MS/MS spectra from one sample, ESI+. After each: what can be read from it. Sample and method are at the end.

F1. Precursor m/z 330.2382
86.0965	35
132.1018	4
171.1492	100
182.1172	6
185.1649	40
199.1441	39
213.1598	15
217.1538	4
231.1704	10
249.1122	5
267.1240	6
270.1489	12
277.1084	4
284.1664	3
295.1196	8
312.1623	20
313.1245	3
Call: Fragments with one fitting formula: 171.1492 C9H19N2O+, 86.0965 C5H12N+. It comes off at 230 s.

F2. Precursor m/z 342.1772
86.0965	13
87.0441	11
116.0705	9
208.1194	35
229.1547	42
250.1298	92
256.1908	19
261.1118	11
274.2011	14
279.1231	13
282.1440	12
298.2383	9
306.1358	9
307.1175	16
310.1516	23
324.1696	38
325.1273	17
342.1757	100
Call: Fragments with one fitting formula: 116.0705 C5H10NO2+, 87.0441 C4H7O2+, 86.0965 C5H12N+. It comes off at 239 s.

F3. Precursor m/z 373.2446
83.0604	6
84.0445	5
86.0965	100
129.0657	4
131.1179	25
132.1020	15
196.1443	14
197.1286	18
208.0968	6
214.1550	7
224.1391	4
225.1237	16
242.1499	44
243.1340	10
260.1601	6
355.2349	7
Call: Fragments with one fitting formula: 132.1020 C6H14NO2+, 131.1179 C6H15N2O+, 86.0965 C5H12N+, 84.0445 C4H6NO+, 83.0604 C4H7N2+. It comes off at 244 s.

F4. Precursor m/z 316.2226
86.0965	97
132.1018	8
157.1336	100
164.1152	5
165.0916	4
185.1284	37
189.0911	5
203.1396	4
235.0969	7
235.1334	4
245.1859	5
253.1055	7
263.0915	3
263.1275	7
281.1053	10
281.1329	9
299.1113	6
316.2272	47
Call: Fragments with one fitting formula: 157.1336 C8H17N2O+, 132.1018 C6H14NO2+, 86.0965 C5H12N+. It comes off at 255 s.

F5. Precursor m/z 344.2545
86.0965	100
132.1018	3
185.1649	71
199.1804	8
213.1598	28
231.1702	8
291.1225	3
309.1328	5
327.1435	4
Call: Fragments with one fitting formula: 86.0965 C5H12N+. It comes off at 264 s.

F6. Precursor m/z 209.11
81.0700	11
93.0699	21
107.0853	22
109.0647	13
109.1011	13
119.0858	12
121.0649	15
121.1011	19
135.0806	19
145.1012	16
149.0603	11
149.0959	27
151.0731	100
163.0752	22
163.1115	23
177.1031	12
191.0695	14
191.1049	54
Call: Fragments with one fitting formula: 121.1011 C9H13+, 119.0858 C9H11+, 109.1011 C8H13+, 107.0853 C8H11+, 93.0699 C7H9+, 81.0700 C6H9+. It comes off at 270 s.

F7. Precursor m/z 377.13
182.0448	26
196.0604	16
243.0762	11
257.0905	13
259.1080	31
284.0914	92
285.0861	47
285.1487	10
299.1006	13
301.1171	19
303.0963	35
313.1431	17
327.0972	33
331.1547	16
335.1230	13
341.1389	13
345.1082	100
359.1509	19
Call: Not annotated. It comes off at 290 s.

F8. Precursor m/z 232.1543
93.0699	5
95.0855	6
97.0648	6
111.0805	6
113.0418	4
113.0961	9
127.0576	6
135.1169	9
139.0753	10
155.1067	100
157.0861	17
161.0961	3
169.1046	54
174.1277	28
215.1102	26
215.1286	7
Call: Fragments with one fitting formula: 155.1067 C9H15O2+, 113.0961 C7H13O+, 111.0805 C7H11O+, 97.0648 C6H9O+, 95.0855 C7H11+. It comes off at 293 s.

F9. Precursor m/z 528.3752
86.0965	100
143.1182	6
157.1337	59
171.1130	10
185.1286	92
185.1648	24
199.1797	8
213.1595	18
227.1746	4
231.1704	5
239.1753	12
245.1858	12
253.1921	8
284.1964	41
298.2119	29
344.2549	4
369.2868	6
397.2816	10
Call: Fragments with one fitting formula: 171.1130 C8H15N2O2+, 157.1337 C8H17N2O+, 143.1182 C7H15N2O+, 86.0965 C5H12N+. It comes off at 345 s.

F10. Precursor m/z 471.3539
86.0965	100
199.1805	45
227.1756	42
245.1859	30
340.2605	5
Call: Fragments with one fitting formula: 86.0965 C5H12N+. It comes off at 359 s.

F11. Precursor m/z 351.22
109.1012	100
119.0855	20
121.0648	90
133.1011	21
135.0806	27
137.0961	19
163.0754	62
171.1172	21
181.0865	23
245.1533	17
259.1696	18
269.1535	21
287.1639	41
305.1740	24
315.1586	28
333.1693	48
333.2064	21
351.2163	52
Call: Fragments with one fitting formula: 171.1172 C13H15+, 137.0961 C9H13O+, 135.0806 C9H11O+, 121.0648 C8H9O+, 119.0855 C9H11+, 109.1012 C8H13+. It comes off at 399 s.

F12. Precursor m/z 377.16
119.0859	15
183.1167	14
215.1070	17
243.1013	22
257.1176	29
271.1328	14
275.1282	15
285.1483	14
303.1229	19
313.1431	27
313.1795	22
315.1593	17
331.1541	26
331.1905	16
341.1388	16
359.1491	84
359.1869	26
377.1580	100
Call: Fragments with one fitting formula: 119.0859 C9H11+. It comes off at 409 s.

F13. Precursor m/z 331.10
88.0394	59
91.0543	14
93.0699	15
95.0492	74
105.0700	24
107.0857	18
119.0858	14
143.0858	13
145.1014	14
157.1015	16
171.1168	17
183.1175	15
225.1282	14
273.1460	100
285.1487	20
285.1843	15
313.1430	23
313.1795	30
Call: Fragments with one fitting formula: 171.1168 C13H15+, 143.0858 C11H11+, 119.0858 C9H11+, 107.0857 C8H11+, 105.0700 C8H9+, 95.0492 C6H7O+, 93.0699 C7H9+, 91.0543 C7H7+, 88.0394 C3H6NO2+. It comes off at 410 s.

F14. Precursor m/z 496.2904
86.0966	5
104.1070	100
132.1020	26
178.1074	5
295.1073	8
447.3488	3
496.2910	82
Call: Fragments with one fitting formula: 132.1020 C6H14NO2+, 104.1070 C5H14NO+. It comes off at 429 s.

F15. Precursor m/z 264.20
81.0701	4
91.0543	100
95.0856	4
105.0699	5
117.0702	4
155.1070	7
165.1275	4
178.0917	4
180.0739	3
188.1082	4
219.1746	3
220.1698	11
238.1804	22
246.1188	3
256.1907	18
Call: Unassigned. It comes off at 436 s.

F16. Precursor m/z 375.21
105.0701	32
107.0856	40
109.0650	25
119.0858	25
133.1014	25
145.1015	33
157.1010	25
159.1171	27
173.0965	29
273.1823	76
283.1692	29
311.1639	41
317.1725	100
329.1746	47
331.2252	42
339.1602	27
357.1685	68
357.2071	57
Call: Fragments with one fitting formula: 119.0858 C9H11+, 109.0650 C7H9O+, 107.0856 C8H11+, 105.0701 C8H9+. It comes off at 458 s.

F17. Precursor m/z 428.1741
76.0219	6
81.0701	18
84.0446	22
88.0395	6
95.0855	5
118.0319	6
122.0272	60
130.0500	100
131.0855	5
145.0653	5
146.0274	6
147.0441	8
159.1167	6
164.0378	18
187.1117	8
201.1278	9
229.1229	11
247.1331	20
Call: Fragments with one fitting formula: 130.0500 C5H8NO3+, 95.0855 C7H11+, 88.0395 C3H6NO2+, 84.0446 C4H6NO+, 81.0701 C6H9+. It comes off at 458 s.

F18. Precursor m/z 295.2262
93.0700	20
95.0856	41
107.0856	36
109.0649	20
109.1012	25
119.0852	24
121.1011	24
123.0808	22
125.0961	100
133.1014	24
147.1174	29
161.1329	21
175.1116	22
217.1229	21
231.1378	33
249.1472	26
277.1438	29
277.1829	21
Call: Fragments with one fitting formula: 161.1329 C12H17+, 147.1174 C11H15+, 125.0961 C8H13O+, 123.0808 C8H11O+, 121.1011 C9H13+, 119.0852 C9H11+, 109.1012 C8H13+, 109.0649 C7H9O+, 107.0856 C8H11+, 95.0856 C7H11+, 93.0700 C7H9+. It comes off at 463 s.

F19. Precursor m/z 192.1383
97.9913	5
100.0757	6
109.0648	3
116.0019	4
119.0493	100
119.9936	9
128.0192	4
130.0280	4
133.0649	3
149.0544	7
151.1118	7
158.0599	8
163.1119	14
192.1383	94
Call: Fragments with one fitting formula: 163.1119 C11H15O+, 151.1118 C10H15O+, 100.0757 C5H10NO+. It comes off at 466 s.

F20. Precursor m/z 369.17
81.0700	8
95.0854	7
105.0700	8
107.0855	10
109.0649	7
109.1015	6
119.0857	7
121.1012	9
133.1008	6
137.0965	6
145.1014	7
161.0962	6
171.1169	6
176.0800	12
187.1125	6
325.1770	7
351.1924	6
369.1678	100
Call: Fragments with one fitting formula: 171.1169 C13H15+, 137.0965 C9H13O+, 121.1012 C9H13+, 119.0857 C9H11+, 109.1015 C8H13+, 109.0649 C7H9O+, 107.0855 C8H11+, 105.0700 C8H9+, 95.0854 C7H11+, 81.0700 C6H9+. It comes off at 467 s.

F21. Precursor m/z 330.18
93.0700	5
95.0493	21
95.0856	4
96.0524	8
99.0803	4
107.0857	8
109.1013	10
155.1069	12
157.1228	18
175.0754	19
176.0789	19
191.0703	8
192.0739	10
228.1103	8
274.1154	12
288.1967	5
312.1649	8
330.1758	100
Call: Fragments with one fitting formula: 157.1228 C9H17O2+, 155.1069 C9H15O2+, 109.1013 C8H13+, 107.0857 C8H11+, 99.0803 C6H11O+, 95.0856 C7H11+, 95.0493 C6H7O+, 93.0700 C7H9+. It comes off at 472 s.

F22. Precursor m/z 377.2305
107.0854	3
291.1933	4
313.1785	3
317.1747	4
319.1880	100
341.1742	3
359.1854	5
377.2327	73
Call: Unassigned. It comes off at 482 s.

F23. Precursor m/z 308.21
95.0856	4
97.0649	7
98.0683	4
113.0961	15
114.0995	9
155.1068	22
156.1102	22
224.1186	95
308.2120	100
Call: Fragments with one fitting formula: 113.0961 C7H13O+, 97.0649 C6H9O+. It comes off at 490 s.

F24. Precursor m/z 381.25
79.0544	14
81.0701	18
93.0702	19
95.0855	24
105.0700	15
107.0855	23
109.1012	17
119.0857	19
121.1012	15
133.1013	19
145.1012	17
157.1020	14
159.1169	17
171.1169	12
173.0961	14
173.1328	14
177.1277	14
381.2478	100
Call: Fragments with one fitting formula: 173.1328 C13H17+, 171.1169 C13H15+, 121.1012 C9H13+, 119.0857 C9H11+, 109.1012 C8H13+, 107.0855 C8H11+, 105.0700 C8H9+, 95.0855 C7H11+, 93.0702 C7H9+, 81.0701 C6H9+, 79.0544 C6H7+. It comes off at 494 s.

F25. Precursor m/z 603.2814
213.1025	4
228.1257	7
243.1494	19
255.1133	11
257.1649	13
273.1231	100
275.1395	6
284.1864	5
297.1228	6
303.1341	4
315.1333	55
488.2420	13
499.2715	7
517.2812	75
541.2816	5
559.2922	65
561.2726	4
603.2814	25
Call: No confident match or formula. It comes off at 499 s.

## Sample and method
Source given for the study: environmental samples
Acquired on: Q Exactive
Extract: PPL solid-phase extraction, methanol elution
Material: seawater dissolved organic matter
Latitude and longitude as deposited: 34.85 N, 121.41 W
Method: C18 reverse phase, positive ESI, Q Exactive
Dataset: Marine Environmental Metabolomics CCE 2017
